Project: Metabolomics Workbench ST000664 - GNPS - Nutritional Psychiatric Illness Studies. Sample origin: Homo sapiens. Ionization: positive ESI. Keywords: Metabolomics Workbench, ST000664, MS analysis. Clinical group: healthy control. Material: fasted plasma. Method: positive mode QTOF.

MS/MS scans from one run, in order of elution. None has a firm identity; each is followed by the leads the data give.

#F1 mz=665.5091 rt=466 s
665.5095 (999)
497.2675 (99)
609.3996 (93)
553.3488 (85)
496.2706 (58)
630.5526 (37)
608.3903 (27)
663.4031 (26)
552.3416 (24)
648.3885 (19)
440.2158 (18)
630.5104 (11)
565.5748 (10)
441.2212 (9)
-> Best ion formula, uncertain: C41H70NaO5+. Another ion of the same compound would help confirm this.

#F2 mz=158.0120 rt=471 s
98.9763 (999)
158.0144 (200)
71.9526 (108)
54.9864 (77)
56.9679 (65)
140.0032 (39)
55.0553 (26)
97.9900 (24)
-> Reads as inorganic or metal-containing ion.

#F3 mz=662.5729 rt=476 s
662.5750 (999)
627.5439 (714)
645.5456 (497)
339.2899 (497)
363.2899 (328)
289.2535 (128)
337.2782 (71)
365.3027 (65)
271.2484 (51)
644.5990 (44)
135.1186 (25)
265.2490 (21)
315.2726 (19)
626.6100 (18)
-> The ion is C41H76NO5+. A better scan would help confirm this.
Peak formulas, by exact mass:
m/z 289.2535 C20H33O+
m/z 339.2899 C21H39O3+
m/z 363.2899 C23H39O3+
m/z 645.5456 C41H73O5+ (loss of NH3)
m/z 662.5750 C41H76NO5+ precursor

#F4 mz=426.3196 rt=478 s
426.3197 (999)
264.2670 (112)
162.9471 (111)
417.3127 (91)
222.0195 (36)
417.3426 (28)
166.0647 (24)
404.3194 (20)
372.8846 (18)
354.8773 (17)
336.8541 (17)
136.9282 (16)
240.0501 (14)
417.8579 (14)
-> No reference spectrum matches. No confident formula. Losses from the precursor: C6H10O5 to 264.2670.

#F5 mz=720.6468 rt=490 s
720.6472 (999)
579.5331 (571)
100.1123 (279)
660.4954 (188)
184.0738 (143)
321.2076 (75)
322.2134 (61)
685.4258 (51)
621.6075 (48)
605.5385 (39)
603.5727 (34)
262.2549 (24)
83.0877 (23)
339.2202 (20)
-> Best ion formula, uncertain: C45H86NO5+.
Peak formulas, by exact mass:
m/z 100.1123 C6H14N+
m/z 184.0738 C9H12O4+•
m/z 262.2549 C18H32N+
m/z 321.2076 C19H29O4+
m/z 322.2134 C19H30O4+•
m/z 579.5331 C37H71O4+
m/z 603.5727 C40H75O3+
m/z 720.6472 C45H86NO5+ precursor
Chance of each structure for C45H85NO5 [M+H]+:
CCCCCCCCC=CCCCCCCCC(=O)OCC(COCCN(CC)CC)OC(=O)CCCCCCCC=CCCCCCCCC: 24%
other: 76%

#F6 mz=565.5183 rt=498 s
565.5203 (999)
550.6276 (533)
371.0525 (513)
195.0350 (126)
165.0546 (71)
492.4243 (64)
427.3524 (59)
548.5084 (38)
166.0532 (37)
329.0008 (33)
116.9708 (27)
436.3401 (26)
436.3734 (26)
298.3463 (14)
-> Best ion formula, uncertain: C36H69O4+. Another ion of the same compound would help confirm this. Much of the strong signal is not assigned to this ion.

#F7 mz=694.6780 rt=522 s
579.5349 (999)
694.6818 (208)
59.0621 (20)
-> Reads as inorganic or metal-containing ion.

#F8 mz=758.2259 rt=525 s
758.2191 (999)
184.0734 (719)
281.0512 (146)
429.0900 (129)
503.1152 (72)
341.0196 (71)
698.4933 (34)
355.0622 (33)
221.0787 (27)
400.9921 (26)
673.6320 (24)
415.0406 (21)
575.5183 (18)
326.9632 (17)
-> Reads as siloxane background ion.

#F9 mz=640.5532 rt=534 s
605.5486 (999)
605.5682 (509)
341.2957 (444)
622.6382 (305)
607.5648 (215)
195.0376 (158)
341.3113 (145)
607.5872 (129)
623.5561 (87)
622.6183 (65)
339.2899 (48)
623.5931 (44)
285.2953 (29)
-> Reads as inorganic or metal-containing ion.

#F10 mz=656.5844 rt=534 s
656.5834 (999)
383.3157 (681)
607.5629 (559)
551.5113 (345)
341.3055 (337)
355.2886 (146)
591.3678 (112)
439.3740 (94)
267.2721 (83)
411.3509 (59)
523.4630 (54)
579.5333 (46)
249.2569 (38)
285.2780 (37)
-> The ion is C39H78NO6+. A better scan would help confirm this.

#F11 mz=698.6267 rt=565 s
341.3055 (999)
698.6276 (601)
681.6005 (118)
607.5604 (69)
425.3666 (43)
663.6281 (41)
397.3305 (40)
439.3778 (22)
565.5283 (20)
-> Best ion formula, uncertain: C42H84NO6+.
Peak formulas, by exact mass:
m/z 341.3055 C21H41O3+
m/z 681.6005 C42H81O6+ (loss of NH3)
m/z 698.6276 C42H84NO6+ precursor

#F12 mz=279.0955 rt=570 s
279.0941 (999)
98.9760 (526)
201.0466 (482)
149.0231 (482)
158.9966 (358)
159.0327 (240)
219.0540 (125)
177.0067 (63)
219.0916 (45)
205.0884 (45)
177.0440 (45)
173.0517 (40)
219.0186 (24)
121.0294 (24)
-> The ion is C18H16OP+. Much of the strong signal is not assigned to this ion.

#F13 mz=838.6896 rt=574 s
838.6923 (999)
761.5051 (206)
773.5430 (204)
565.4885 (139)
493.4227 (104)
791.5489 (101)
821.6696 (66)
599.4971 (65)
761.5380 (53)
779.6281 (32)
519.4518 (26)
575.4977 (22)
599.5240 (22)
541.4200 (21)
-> The ion is C53H92NO6+. A better scan would help confirm this.

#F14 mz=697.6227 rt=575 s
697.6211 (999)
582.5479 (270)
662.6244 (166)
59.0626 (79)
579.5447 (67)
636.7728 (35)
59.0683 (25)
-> Reads as inorganic or metal-containing ion.

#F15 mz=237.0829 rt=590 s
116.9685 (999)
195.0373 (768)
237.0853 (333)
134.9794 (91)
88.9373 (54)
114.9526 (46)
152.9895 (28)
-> Probably not a sample metabolite as such: calcium adduct ion, CaC8H21O3S+.
